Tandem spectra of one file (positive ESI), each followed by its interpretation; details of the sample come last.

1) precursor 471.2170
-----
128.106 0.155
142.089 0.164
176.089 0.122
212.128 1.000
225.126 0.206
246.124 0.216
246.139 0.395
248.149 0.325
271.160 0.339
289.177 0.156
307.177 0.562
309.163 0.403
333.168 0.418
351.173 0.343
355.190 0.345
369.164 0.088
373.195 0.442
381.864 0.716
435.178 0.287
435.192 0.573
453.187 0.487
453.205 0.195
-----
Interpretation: Losses from the precursor: H2O to 453.205, C6H10O5 to 309.163. Formula: undetermined. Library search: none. RT 7.8 min.

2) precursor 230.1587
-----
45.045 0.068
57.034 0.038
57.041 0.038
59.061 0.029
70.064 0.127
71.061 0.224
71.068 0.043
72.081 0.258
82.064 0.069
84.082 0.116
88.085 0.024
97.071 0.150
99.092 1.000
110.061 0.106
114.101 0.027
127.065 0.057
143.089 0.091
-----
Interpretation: Best ion formula, uncertain: C9H20N5O2+. This ion alone may not settle the call. RT 7.9 min.
Assigned peaks: m/z 110.061 C6H8NO+; m/z 99.092 C5H11N2+; m/z 82.064 C5H8N+; m/z 72.081 C4H10N+; m/z 71.061 C3H7N2+; m/z 70.064 C4H8N+

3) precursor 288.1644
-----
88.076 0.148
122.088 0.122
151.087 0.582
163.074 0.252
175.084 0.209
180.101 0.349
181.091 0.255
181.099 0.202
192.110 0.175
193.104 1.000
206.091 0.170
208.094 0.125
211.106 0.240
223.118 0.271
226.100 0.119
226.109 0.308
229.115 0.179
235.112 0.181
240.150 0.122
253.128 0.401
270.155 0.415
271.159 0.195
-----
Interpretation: Losses from the precursor: H2O to 270.155, H2O + NH3 to 253.128. By mass alone: 88.076 C4H10NO+. Formula: undetermined. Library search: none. RT 7.9 min.

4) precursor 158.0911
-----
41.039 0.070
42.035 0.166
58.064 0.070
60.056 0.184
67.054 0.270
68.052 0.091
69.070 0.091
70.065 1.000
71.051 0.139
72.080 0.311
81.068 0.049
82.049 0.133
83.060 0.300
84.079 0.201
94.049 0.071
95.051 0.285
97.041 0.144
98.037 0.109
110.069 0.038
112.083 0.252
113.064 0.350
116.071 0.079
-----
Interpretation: C6H12N3O2+; most likely C6H11N3O2 as [M+H]+. No structure assigned. RT 8.1 min.
Assigned peaks: m/z 116.071 C5H10NO2+; m/z 84.079 C5H10N+; m/z 83.060 C4H7N2+; m/z 72.080 C4H10N+; m/z 70.065 C4H8N+; m/z 69.070 C5H9+; m/z 67.054 C5H7+; m/z 58.064 C3H8N+; m/z 42.035 C2H4N+; m/z 41.039 C3H5+

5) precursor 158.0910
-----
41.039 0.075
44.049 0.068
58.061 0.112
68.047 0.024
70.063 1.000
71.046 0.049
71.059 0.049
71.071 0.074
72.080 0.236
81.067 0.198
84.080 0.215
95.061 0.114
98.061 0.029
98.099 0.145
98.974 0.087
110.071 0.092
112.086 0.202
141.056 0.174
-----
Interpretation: Best ion formula, uncertain: C6H12N3O2+. RT 8.1 min.
Assigned peaks: m/z 112.086 C5H10N3+; m/z 110.071 C5H8N3+; m/z 95.061 C5H7N2+; m/z 84.080 C5H10N+; m/z 72.080 C4H10N+; m/z 71.059 C3H7N2+; m/z 70.063 C4H8N+; m/z 44.049 C2H6N+; m/z 41.039 C3H5+

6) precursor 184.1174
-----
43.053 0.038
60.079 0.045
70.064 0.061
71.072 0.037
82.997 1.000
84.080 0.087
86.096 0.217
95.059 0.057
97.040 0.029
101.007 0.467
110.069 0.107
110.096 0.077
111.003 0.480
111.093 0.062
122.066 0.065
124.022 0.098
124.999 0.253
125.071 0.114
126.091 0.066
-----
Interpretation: Formula: undetermined. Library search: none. RT 8.3 min.

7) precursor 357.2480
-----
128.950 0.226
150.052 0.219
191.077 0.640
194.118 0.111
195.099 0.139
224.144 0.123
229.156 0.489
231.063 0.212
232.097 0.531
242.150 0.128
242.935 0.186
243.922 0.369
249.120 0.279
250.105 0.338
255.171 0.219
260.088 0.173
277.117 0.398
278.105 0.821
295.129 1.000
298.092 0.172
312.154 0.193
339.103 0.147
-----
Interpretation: Formula: undetermined. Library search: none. RT 8.4 min.

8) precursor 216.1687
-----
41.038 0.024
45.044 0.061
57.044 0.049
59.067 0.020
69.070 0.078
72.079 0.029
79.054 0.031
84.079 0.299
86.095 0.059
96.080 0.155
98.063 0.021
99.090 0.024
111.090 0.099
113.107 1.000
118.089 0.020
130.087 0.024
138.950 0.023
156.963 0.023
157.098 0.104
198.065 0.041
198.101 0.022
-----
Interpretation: Best ion formula, uncertain: C10H22N3O2+. RT 8.4 min.
Assigned peaks: m/z 157.098 C7H13N2O2+; m/z 113.107 C6H13N2+; m/z 111.090 C6H11N2+; m/z 96.080 C6H10N+; m/z 86.095 C5H12N+; m/z 84.079 C5H10N+; m/z 69.070 C5H9+; m/z 57.044 C2H5N2+

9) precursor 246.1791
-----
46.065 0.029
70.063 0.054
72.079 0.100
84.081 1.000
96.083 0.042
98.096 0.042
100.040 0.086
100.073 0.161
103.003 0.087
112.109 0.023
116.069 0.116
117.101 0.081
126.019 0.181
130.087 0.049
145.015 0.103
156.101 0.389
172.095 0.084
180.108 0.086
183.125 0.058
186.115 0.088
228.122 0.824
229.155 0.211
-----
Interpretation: C11H24N3O3+; most likely C11H23N3O3 as [M+H]+. No structure assigned. Class: Carboxylic acids and derivatives. RT 8.4 min.
Assigned peaks: m/z 229.155 C11H21N2O3+; m/z 172.095 C8H14NO3+; m/z 156.101 C8H14NO2+; m/z 130.087 C6H12NO2+; m/z 126.019 C5H4NO3+; m/z 117.101 C5H13N2O+; m/z 116.069 C5H10NO2+; m/z 100.040 C4H6NO2+; m/z 98.096 C6H12N+; m/z 84.081 C5H10N+; m/z 72.079 C4H10N+

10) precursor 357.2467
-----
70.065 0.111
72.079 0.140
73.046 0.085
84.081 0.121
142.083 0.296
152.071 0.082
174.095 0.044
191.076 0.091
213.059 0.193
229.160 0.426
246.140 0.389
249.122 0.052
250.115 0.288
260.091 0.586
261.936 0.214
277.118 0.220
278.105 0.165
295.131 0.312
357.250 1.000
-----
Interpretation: By mass alone: 84.081 C5H10N+, 72.079 C4H10N+, 70.065 C4H8N+. Possible markers: 84.081 (lysine or pipecolate immonium), 70.065 (proline immonium). Formula: undetermined. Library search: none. RT 8.4 min.

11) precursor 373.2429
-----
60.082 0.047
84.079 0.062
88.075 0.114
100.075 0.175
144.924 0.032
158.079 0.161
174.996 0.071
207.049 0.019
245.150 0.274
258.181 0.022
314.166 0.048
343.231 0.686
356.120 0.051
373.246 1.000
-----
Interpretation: Ion formula C17H33N4O5+; adduct and structure open. A better scan would help confirm this. RT 8.4 min.
Assigned peaks: m/z 373.246 C17H33N4O5+ (precursor); m/z 343.231 C16H31N4O4+; m/z 314.166 C14H24N3O5+; m/z 100.075 C5H10NO+; m/z 88.075 C4H10NO+; m/z 84.079 C5H10N+; m/z 60.082 C3H10N+

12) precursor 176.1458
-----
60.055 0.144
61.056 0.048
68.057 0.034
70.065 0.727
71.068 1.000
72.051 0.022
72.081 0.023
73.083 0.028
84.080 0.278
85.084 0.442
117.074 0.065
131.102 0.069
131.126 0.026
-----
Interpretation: Losses from the precursor: C3H9NO2 to 85.084. Formula: undetermined. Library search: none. RT 8.7 min.

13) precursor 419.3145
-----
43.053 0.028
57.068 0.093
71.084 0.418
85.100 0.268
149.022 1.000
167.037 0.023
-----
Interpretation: C26H43O4+; most likely C26H42O4 as [M+H]+. No structure assigned. RT 9.5 min.
Structure candidates for C26H42O4 [M+H]+, most likely first: Diisononyl phthalate, CC(C)CCCCCCOC(=O)c1ccccc1C(=O)OCCCCCCC(C)C: 30%; Bis(3,5,5-trimethylhexyl) phthalate, CC(CCOC(=O)c1ccccc1C(=O)OCCC(C)CC(C)(C)C)CC(C)(C)C: 5%; bis(2,4-dimethylheptyl) benzene-1,2-dicarboxylate, CCCC(C)CC(C)COC(=O)c1ccccc1C(=O)OCC(C)CC(C)CCC: 3%; something else: 62%
Assigned peaks: m/z 149.022 C8H5O3+; m/z 85.100 C6H13+; m/z 71.084 C5H11+; m/z 57.068 C4H9+

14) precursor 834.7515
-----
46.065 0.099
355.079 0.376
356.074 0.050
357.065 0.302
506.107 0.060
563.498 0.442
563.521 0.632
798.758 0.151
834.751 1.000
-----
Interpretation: Best ion formula, uncertain: C52H100NO6+. Class: Glycerolipids. RT 9.7 min.
Assigned peaks: m/z 834.751 C52H100NO6+ (precursor); m/z 563.498 C36H67O4+

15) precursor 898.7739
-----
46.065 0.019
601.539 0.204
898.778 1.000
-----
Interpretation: C57H104NO6+; most likely C57H100O6 as [M+NH4]+. No structure assigned. A better scan would help confirm this. RT 9.7 min.
Assigned peaks: m/z 898.778 C57H104NO6+ (precursor); m/z 601.539 C36H73O6+

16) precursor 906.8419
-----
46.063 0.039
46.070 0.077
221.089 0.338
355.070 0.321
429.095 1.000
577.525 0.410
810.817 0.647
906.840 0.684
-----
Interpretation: Best ion formula, uncertain: C57H112NO6+. RT 9.7 min.

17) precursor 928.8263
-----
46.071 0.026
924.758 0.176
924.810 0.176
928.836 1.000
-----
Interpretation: Best ion formula, uncertain: C59H110NO6+. A better scan would help confirm this. RT 9.7 min.

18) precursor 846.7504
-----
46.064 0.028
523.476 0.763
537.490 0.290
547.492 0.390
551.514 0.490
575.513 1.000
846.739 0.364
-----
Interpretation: Best ion formula, uncertain: C53H100NO6+. RT 9.7 min.
Assigned peaks: m/z 547.492 C32H67O6+; m/z 537.490 C34H65O4+; m/z 523.476 C33H63O4+

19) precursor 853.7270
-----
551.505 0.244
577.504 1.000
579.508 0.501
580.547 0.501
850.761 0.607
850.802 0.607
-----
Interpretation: Best ion formula, uncertain: C53H98NaO6+. This ion alone may not settle the call. RT 9.7 min.

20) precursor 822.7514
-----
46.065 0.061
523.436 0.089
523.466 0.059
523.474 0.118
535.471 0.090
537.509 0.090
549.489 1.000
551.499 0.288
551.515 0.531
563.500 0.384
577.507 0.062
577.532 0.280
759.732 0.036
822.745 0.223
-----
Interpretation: Best ion formula, uncertain: C51H98NO6+. RT 9.8 min.

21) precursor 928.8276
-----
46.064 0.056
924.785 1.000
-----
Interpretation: Best ion formula, uncertain: C59H110NO6+. A better scan would help confirm this. RT 9.8 min.

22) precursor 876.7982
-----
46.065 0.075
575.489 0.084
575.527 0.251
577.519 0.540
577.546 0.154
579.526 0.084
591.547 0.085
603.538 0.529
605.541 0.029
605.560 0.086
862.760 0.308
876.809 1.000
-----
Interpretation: Best ion formula, uncertain: C55H106NO6+. RT 9.8 min.
Assigned peaks: m/z 603.538 C39H71O4+; m/z 577.546 C38H73O3+; m/z 577.519 C37H69O4+; m/z 575.527 C34H71O6+

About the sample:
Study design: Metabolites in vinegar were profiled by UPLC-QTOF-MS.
Preparation in this study: UPLC-QTOF-MS of vinegar, positive mode.
Run type: pooled QC
Method: positive mode UPLC-QTOF
Study: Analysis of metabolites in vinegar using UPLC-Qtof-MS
